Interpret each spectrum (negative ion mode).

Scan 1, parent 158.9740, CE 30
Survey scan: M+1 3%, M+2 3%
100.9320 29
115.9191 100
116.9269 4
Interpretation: Likely inorganic or metal-containing ion. (p = 0.80). Eluted at 3.7 min.

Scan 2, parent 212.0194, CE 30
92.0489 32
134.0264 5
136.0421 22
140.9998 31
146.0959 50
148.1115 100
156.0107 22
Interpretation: Not annotated. The spectrum may be mixed. Eluted at 3.7 min.

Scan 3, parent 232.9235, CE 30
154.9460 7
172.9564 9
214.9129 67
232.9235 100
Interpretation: Likely inorganic or metal-containing ion. (p = 0.80). Eluted at 3.7 min.

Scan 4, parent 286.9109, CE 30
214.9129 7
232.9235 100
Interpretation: Formula candidates: C10H5BrClO3-, score 0.51. The first would be C10H6BrClO3 as [M-H]-. Eluted at 3.7 min.

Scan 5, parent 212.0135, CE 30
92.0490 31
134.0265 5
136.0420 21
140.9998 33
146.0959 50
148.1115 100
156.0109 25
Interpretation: No confident match or formula. The spectrum may be mixed. Eluted at 3.7 min.

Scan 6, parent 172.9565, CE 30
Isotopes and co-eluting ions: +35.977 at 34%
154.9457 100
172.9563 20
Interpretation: Best ion formula, uncertain: C7H3Cl2O-. May be an in-source fragment. (p = 0.83). Eluted at 3.7 min.

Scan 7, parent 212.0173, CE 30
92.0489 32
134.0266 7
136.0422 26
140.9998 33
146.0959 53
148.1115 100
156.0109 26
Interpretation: No confident match or formula. The spectrum may be mixed. Eluted at 3.7 min.

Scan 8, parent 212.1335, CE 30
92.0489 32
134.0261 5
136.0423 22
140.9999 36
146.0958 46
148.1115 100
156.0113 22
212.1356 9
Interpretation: Not annotated. The spectrum may be mixed. Eluted at 3.7 min.

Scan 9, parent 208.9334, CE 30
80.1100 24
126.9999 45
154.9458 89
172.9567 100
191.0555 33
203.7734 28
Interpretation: Best ion formula, uncertain: C7H4Cl3O-. This scan alone may not settle the call. Eluted at 3.7 min.

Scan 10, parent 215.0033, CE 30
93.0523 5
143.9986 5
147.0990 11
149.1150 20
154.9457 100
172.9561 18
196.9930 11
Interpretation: Formula candidates: C10H9Cl2O-, score 0.54. The first would be C10H10Cl2O as [M-H]-. Under C10H9Cl2O-: fragment formulas: 196.9930 C10H7Cl2-, 172.9561 C7H3Cl2O-. The spectrum may be mixed. Eluted at 3.7 min.

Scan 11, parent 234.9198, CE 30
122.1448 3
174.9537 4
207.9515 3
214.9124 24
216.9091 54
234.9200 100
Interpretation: Likely inorganic or metal-containing ion. This scan alone may not settle the call. (p = 0.78). Eluted at 3.7 min.

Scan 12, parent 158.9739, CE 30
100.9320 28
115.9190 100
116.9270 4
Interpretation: Likely inorganic or metal-containing ion. (p = 0.80). Eluted at 3.7 min.

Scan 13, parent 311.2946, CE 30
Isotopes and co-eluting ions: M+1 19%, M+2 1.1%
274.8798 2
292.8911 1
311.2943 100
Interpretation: Best ion formula, uncertain: C20H39O2-. Eluted at 3.7 min.

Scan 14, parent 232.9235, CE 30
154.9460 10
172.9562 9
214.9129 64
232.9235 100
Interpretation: Likely inorganic or metal-containing ion. (p = 0.80). Eluted at 3.7 min.

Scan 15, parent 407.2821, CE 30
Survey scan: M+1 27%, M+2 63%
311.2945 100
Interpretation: Formula candidates: C21H43O5S-, score 0.13. Eluted at 3.7 min.

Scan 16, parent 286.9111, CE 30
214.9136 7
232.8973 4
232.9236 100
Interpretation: Likely metal adduct ion. (p = 0.62). Eluted at 3.8 min.

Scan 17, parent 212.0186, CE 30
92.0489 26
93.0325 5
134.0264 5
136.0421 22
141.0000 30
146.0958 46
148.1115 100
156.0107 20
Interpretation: Unknown. The spectrum may be mixed. Eluted at 3.8 min.

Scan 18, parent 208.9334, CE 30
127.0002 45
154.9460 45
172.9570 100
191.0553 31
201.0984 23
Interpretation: Best ion formula, uncertain: C7H4Cl3O-. This scan alone may not settle the call. Eluted at 3.8 min.

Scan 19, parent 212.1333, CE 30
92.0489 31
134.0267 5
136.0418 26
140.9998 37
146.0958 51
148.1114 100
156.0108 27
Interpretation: No annotation. The spectrum may be mixed. Eluted at 3.8 min.

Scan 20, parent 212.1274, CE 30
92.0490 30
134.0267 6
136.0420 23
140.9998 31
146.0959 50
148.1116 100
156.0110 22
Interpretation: Losses from the precursor: CH2O2 + H2O to 148.1116. The spectrum may be mixed. Eluted at 3.8 min.

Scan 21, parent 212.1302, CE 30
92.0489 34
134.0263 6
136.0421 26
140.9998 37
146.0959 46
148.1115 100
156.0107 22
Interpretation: No annotation. The spectrum may be mixed. Eluted at 3.8 min.

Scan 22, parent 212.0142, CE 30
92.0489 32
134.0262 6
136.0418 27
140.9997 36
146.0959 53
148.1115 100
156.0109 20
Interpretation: No confident match or formula. The spectrum may be mixed. Eluted at 3.8 min.

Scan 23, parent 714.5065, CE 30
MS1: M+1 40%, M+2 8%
78.9574 3
152.9943 9 C3H6O5P-
255.2318 100 C16H31O2-
279.2318 26 C18H31O2-
714.5069 34 C39H73NO8P- (precursor)
Interpretation: Ion C39H73NO8P-, likely [M-H]- of C39H74NO8P; structure open. (p = 0.99). Eluted at 3.8 min.
Ranked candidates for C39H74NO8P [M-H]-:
LNAPE 16:0/N-18:2, CCCCCC=CCC=CCCCCCCCC(=O)NCCOP(=O)(O)OCC(O)COC(=O)CCCCCCCCCCCCCCC, p=0.17
CCCC=CCC=CCCCCCCCC(=O)NCCOP(=O)(O)OCC(O)COC(=O)CCCCCCCCCCCCCCCCC, p=0.04
CCCCC=CCC=CCCCCCCCC(=O)NCCOP(=O)(O)OCC(O)COC(=O)CCCCCCCCCCCCCCCC, p=0.04
CCCCCCC=CCC=CCCCCCCCC(=O)NCCOP(=O)(O)OCC(O)COC(=O)CCCCCCCCCCCCCC, p=0.04
other, p=0.71

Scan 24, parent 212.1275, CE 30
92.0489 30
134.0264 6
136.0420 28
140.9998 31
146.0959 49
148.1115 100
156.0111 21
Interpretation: Losses from the precursor: CH2O2 + H2O to 148.1115. The spectrum may be mixed. Eluted at 3.8 min.

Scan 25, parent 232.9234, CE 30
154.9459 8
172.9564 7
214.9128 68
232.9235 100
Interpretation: Likely inorganic or metal-containing ion. (p = 0.80). Eluted at 3.8 min.

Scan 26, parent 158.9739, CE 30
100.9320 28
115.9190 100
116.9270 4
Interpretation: Likely inorganic or metal-containing ion. (p = 0.80). Eluted at 3.8 min.

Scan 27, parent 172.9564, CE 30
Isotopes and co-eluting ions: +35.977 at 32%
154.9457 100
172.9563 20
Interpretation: Best ion formula, uncertain: C7H3Cl2O-. May be an in-source fragment. (p = 0.83). Eluted at 3.8 min.

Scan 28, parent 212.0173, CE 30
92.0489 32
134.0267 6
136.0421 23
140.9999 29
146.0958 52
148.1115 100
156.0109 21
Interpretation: Unassigned. The spectrum may be mixed. Eluted at 3.8 min.

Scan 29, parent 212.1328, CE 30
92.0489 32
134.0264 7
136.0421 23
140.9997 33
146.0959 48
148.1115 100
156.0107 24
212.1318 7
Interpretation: No annotation. The spectrum may be mixed. Eluted at 3.8 min.

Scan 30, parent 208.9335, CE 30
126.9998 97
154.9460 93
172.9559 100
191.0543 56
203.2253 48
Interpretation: Best ion formula, uncertain: C7H4Cl3O-. This scan alone may not settle the call. Eluted at 3.8 min.

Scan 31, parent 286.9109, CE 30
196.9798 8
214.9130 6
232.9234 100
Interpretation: Likely inorganic or metal-containing ion. (p = 0.65). Eluted at 3.8 min.

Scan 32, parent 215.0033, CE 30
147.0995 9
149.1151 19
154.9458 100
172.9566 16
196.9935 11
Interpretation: Formula candidates: C8H8ClN2OS-, score 0.39. The spectrum may be mixed. Eluted at 3.8 min.

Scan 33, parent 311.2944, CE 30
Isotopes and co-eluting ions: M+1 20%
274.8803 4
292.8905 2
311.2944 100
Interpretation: Best ion formula, uncertain: C20H39O2-. Eluted at 3.8 min.

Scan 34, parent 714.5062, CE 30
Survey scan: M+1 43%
78.9574 7
152.9942 24 C3H6O5P-
255.2318 100 C16H31O2-
279.2315 20 C18H31O2-
458.2648 5 C23H41NO6P-
714.5060 57 C39H73NO8P- (precursor)
Interpretation: Ion C39H73NO8P-, likely [M-H]- of C39H74NO8P; structure open. (p = 0.99). Eluted at 3.8 min.
Ranked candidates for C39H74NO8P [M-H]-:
LNAPE 16:0/N-18:2, CCCCCC=CCC=CCCCCCCCC(=O)NCCOP(=O)(O)OCC(O)COC(=O)CCCCCCCCCCCCCCC, p=0.17
CCCC=CCC=CCCCCCCCC(=O)NCCOP(=O)(O)OCC(O)COC(=O)CCCCCCCCCCCCCCCCC, p=0.04
CCCCC=CCC=CCCCCCCCC(=O)NCCOP(=O)(O)OCC(O)COC(=O)CCCCCCCCCCCCCCCC, p=0.04
CCCCCCC=CCC=CCCCCCCCC(=O)NCCOP(=O)(O)OCC(O)COC(=O)CCCCCCCCCCCCCC, p=0.04
other, p=0.71

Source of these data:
MS platform: Thermo Q Exactive Plus Orbitrap
Study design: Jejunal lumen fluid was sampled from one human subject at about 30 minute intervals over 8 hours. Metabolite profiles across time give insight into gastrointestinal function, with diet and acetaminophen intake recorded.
Method: CSH, negative mode
Run type: pooled QC
Sample metadata: material: Jejunum
Title: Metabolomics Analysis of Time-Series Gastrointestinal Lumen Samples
